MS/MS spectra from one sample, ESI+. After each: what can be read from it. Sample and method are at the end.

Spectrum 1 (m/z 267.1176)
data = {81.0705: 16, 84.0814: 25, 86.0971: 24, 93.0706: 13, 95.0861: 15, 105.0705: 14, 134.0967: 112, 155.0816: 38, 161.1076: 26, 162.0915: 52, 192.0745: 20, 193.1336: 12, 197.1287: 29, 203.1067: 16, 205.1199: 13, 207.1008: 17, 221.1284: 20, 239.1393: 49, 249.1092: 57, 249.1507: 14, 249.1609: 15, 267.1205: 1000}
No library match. Formula: undetermined. Low-mass fragments fit 161.1076 C10H13N2+, 134.0967 C9H12N+, 86.0971 C5H12N+, 84.0814 C5H10N+, 81.0705 C6H9+. Eluted at 251 s.

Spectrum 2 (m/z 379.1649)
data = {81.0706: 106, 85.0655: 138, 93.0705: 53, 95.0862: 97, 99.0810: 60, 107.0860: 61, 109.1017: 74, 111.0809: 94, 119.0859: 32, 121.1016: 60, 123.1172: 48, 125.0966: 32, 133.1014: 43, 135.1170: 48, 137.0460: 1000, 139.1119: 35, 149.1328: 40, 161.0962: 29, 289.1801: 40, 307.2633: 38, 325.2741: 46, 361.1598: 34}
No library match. Formula: undetermined. Low-mass fragments fit 137.0460 C5H5N4O+, 111.0809 C7H11O+, 95.0862 C7H11+, 85.0655 C5H9O+, 81.0706 C6H9+. Eluted at 264 s.

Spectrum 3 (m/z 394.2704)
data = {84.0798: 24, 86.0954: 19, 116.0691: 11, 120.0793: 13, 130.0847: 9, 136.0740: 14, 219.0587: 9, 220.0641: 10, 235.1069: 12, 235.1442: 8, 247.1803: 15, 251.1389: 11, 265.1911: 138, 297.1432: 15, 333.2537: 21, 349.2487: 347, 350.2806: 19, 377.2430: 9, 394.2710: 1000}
Ion formula probably C21H36N3O4+. (p = 0.73). Eluted at 227 s.

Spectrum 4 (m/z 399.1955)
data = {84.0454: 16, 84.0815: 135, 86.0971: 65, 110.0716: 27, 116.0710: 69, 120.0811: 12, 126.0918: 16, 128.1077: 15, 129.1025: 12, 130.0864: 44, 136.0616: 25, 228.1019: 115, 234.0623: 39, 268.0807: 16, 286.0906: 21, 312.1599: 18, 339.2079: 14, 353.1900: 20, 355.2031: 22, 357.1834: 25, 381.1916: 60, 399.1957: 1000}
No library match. Formula: undetermined. Neutral losses: CH2O2 to 353.1900. Low-mass fragments fit 130.0864 C6H12NO2+, 116.0710 C5H10NO2+, 110.0716 C5H8N3+, 86.0971 C5H12N+, 84.0815 C5H10N+. Eluted at 200 s.

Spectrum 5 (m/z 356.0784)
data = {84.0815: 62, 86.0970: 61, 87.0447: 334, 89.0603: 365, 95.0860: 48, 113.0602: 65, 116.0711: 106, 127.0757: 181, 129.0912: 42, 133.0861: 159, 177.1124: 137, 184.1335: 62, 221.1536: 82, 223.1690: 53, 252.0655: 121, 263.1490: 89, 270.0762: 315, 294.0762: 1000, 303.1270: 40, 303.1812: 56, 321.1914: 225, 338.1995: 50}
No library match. Formula candidates: C15H18NO7S+, score 0.24. Low-mass fragments fit 133.0861 C6H13O3+, 127.0757 C7H11O2+, 116.0711 C5H10NO2+, 89.0603 C4H9O2+, 87.0447 C4H7O2+. Eluted at 227 s.

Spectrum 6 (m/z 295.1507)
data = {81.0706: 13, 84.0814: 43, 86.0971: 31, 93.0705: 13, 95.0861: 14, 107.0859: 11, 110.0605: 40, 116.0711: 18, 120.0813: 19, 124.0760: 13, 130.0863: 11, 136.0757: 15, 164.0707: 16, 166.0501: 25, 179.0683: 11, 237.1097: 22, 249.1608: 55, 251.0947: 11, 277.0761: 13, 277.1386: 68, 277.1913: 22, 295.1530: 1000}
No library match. Formula: undetermined. Low-mass fragments fit 116.0711 C5H10NO2+, 95.0861 C7H11+, 93.0705 C7H9+, 86.0971 C5H12N+, 84.0814 C5H10N+. Eluted at 207 s.

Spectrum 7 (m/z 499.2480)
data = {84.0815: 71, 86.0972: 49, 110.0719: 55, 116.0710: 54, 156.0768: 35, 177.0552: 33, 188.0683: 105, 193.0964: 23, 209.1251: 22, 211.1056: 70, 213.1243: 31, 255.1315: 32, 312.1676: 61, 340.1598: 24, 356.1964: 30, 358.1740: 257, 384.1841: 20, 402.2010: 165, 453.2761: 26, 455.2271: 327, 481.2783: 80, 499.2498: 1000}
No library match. Formula: undetermined. Low-mass fragments fit 156.0768 C6H10N3O2+, 116.0710 C5H10NO2+, 86.0972 C5H12N+, 84.0815 C5H10N+. Eluted at 262 s.

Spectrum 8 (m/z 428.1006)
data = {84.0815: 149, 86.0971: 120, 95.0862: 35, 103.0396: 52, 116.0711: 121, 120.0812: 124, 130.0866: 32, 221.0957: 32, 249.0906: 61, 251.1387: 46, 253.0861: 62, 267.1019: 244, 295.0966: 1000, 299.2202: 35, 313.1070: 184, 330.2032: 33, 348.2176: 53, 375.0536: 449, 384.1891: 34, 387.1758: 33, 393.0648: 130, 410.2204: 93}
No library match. Formula candidates: C21H19ClN3O5+, score 0.35. Neutral losses: H2O + NH3 to 393.0648. Low-mass fragments fit 120.0812 C8H10N+, 116.0711 C5H10NO2+, 103.0396 C4H7O3+, 86.0971 C5H12N+, 84.0815 C5H10N+. Eluted at 267 s.

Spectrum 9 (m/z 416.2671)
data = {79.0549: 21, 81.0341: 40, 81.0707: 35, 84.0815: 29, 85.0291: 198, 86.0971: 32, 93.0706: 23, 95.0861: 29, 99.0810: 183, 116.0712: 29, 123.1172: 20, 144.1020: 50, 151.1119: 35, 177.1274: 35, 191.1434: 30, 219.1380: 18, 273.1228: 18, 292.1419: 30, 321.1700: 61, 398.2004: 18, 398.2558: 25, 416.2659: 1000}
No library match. Formula: undetermined. Neutral losses: H2O to 398.2558. Low-mass fragments fit 99.0810 C6H11O+, 86.0971 C5H12N+, 85.0291 C4H5O2+, 81.0707 C6H9+, 81.0341 C5H5O+. Eluted at 261 s.

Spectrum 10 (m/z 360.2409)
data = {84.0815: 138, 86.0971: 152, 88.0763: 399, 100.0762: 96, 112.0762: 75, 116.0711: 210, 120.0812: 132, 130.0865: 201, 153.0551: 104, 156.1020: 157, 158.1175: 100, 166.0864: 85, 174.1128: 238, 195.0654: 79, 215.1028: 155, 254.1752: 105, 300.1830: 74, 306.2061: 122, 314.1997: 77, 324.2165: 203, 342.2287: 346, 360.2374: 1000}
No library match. Formula: undetermined. Neutral losses: C2H6O to 314.1997. Low-mass fragments fit 130.0865 C6H12NO2+, 116.0711 C5H10NO2+, 88.0763 C4H10NO+, 86.0971 C5H12N+, 84.0815 C5H10N+. Eluted at 212 s.

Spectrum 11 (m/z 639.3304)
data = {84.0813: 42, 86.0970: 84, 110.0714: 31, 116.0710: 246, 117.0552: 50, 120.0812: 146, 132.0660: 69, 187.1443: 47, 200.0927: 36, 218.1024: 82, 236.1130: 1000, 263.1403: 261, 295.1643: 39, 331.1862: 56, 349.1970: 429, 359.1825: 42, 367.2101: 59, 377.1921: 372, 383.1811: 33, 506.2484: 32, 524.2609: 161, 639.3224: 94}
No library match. Formula: undetermined. Low-mass fragments fit 132.0660 C5H10NO3+, 120.0812 C8H10N+, 117.0552 C5H9O3+, 116.0710 C5H10NO2+, 86.0970 C5H12N+. Eluted at 255 s.

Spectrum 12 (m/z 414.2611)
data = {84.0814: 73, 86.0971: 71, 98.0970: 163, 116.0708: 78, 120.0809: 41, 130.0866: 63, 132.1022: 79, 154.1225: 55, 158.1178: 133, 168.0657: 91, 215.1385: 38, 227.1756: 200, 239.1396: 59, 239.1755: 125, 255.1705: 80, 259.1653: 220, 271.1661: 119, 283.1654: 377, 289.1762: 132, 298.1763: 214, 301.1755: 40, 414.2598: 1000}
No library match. Formula candidates: C20H36N3O6+, score 0.23. Low-mass fragments fit 158.1178 C8H16NO2+, 132.1022 C6H14NO2+, 116.0708 C5H10NO2+, 98.0970 C6H12N+, 84.0814 C5H10N+. Eluted at 225 s.

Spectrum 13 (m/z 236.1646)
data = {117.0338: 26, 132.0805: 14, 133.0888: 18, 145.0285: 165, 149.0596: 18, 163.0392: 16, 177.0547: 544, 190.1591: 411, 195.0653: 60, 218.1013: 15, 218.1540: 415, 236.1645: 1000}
Ion C14H22NO2+, likely [M+H]+ of C14H21NO2; structure open. Likely class: Pyridines and derivatives. This scan alone may not settle the call. (p = 0.93). Eluted at 242 s.

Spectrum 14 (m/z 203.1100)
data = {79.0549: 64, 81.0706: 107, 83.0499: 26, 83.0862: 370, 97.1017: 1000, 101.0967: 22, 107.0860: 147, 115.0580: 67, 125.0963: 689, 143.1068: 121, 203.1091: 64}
Ion formula probably C10H19O2S+. (p = 0.84). Eluted at 278 s.

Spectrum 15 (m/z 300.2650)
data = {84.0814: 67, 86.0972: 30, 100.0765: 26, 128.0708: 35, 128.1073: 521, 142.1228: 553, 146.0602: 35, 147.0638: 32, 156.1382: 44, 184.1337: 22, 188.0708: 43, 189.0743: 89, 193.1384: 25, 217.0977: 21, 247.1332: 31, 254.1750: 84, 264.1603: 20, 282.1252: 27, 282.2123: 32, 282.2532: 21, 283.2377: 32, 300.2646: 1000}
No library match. Formula candidates: C16H34N3O2+, score 0.85. The first would be C16H33N3O2 as [M+H]+. Low-mass fragments fit 142.1228 C8H16NO+, 128.1073 C7H14NO+, 128.0708 C6H10NO2+, 86.0972 C5H12N+, 84.0814 C5H10N+. Eluted at 212 s.

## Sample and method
Source: Mus musculus
MS platform: Q Exactive
Preparation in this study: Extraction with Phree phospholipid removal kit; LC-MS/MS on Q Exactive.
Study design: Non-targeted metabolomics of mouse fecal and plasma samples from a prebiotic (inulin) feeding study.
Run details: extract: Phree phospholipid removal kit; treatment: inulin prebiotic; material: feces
Title: Plasma and Fecal Samples
Tags: metabolomics, plasma
